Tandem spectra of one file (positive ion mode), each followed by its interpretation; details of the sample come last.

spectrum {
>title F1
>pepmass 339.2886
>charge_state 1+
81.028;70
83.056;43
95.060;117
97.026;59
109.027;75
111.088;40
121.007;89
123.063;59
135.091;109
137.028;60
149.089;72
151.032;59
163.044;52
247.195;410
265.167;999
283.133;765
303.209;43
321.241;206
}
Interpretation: Composition C21H39O3+; not identified further. This scan alone may not settle the call. Much of the strong signal is not assigned to this ion. Retention 9.9 min.

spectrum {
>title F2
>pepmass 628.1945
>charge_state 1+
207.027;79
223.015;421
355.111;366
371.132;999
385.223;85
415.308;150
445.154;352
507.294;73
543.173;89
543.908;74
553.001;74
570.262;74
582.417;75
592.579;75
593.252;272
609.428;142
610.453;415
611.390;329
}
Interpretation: Likely siloxane background ion. This scan alone may not settle the call. Retention 10.1 min.

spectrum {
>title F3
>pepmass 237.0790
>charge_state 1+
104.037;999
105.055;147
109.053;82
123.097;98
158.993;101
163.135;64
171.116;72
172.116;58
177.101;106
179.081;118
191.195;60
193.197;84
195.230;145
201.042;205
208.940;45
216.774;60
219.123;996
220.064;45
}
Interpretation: Low-mass fragments fit 105.055 C4H9O3+. Retention 10.0 min.

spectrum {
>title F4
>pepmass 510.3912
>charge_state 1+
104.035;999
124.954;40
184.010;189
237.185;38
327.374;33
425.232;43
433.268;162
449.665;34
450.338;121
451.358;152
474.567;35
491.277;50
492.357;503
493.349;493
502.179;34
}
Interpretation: Tentative composition C26H57NO6P+. Retention 10.0 min.
Peaks:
104.035 C3H6NO3+

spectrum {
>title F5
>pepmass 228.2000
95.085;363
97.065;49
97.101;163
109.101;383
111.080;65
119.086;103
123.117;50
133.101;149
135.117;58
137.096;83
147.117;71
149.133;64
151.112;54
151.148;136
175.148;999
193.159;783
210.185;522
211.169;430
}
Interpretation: Unknown. Retention 10.2 min.

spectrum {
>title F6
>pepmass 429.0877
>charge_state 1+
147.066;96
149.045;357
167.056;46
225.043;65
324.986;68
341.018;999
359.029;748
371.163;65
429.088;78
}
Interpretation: Likely siloxane background ion. Retention 10.3 min.

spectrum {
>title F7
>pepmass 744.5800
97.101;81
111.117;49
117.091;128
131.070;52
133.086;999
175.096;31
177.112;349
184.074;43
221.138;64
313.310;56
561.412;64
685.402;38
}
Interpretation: Tentatively CCCCCCCCCCCCCCCCOCCOCCOCCOCCOCCOCCOCCOCCOCCOCCOCCO or a related isomer (C38H78O12, [M+NH4]+). Likely class: Organooxygen compounds. Retention 9.8 min.
Peaks:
313.310 C20H41O2+
221.138 C10H21O5+
177.112 C8H17O4+
133.086 C6H13O3+
131.070 C6H11O3+
117.091 C6H13O2+
111.117 C8H15+
97.101 C7H13+
Ranked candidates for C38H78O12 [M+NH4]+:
CCCCCCCCCCCCCCCCOCCOCCOCCOCCOCCOCCOCCOCCOCCOCCOCCO: 62%
other: 38%

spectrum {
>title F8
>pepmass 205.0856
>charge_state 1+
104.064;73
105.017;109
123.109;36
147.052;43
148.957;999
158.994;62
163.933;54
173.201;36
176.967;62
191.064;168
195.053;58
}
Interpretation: Tentative composition C12H13O3+. This scan alone may not settle the call. Much of the strong signal is not assigned to this ion. Retention 10.1 min.

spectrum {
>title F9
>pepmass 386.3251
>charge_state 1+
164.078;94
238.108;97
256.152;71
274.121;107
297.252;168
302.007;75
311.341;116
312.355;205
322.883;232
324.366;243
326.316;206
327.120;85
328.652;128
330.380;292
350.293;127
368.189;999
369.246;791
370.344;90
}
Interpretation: Tentative composition C22H44NO4+. Much of the strong signal is not assigned to this ion. Retention 9.9 min.

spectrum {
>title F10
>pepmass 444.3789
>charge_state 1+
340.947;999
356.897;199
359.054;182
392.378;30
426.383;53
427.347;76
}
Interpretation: Likely siloxane background ion. This scan alone may not settle the call. Retention 10.2 min.

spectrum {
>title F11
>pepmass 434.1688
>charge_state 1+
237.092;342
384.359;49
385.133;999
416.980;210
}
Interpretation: Tentative composition C22H26F2N3O2S+. This scan alone may not settle the call. Retention 10.0 min.

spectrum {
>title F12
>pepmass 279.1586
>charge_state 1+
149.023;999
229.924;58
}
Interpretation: Likely formula C16H22O4 ([M+H]+, ion C16H23O4+). Likely class: Benzene and substituted derivatives. Retention 10.2 min.
Peaks:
149.023 C8H5O3+
Ranked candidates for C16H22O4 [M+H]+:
Dibutyl phthalate, CCCCOC(=O)c1ccccc1C(=O)OCCCC: 30%
Diisobutyl phthalate, CC(C)COC(=O)c1ccccc1C(=O)OCC(C)C: 8%
MEHP, CCCCC(CC)COC(=O)c1ccccc1C(=O)O: 5%
Octyl hydrogen phthalate, CCCCCCCCOC(=O)c1ccccc1C(=O)O: 5%
other: 52%

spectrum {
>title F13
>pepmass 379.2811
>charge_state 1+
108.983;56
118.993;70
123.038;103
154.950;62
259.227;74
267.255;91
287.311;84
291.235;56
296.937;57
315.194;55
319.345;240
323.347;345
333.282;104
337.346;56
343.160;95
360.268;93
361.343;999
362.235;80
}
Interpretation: Tentative composition C21H40NaO4+. This ion alone may not settle the call. Much of the strong signal is not assigned to this ion. Retention 9.8 min.

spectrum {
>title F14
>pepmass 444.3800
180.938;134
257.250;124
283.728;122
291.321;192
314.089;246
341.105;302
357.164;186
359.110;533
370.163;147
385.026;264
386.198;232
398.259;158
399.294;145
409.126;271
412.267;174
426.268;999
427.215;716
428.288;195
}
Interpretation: Likely siloxane background ion. This scan alone may not settle the call. Retention 9.7 min.

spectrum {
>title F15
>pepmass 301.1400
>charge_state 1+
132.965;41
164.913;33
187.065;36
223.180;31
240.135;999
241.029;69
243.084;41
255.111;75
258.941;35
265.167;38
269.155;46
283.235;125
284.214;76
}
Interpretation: Tentative composition C16H22NaO4+. Retention 9.7 min.
Peaks:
240.135 C13H20O4+•
Ranked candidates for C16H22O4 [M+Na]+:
Dibutyl phthalate, CCCCOC(=O)c1ccccc1C(=O)OCCCC: 28%
MEHP, CCCCC(CC)COC(=O)c1ccccc1C(=O)O: 6%
Diisobutyl phthalate, CC(C)COC(=O)c1ccccc1C(=O)OCC(C)C: 4%
other: 62%

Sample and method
Instrument: LTQ Velos ETD
Study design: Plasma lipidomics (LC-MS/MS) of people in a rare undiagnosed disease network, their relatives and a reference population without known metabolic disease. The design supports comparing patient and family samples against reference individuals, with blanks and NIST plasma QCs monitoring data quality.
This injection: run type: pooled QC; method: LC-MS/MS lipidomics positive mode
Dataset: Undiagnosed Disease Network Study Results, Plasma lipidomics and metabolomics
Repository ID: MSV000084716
